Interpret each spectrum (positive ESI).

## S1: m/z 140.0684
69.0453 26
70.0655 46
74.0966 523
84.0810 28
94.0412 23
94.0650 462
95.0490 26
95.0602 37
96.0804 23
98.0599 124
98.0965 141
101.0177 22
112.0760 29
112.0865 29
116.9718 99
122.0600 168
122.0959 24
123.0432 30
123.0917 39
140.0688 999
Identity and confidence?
Best ion formula, uncertain: C5H11NNaO2+. tR 8.7 min.

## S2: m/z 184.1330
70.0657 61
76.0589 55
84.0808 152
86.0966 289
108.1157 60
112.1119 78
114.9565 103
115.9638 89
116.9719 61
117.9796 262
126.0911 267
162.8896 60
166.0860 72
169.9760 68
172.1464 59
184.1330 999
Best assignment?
Best ion formula, uncertain: C10H18NO2+. tR 9.5 min.

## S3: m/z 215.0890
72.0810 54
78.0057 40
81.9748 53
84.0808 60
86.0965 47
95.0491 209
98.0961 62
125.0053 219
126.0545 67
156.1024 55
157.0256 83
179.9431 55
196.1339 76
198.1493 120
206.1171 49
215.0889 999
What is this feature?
Fragments with one fitting formula: 84.0808 C5H10N+, 72.0810 C4H10N+. tR 8.7 min.

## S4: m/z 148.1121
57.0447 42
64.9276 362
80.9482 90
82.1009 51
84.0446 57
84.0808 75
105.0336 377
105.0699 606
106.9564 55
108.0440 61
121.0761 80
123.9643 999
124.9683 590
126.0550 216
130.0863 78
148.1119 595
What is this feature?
The ion is C10H14N+. A better scan would help confirm this. tR 8.6 min.

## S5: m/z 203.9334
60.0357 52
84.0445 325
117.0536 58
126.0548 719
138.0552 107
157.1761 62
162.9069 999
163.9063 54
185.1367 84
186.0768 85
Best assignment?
Unassigned. tR 9.1 min.

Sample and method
Mass spectrometer: Q Exactive
Study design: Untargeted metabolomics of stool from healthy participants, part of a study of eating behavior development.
Run type: blank
Method: C18 RP-UHPLC, Q Exactive, positive mode
Title: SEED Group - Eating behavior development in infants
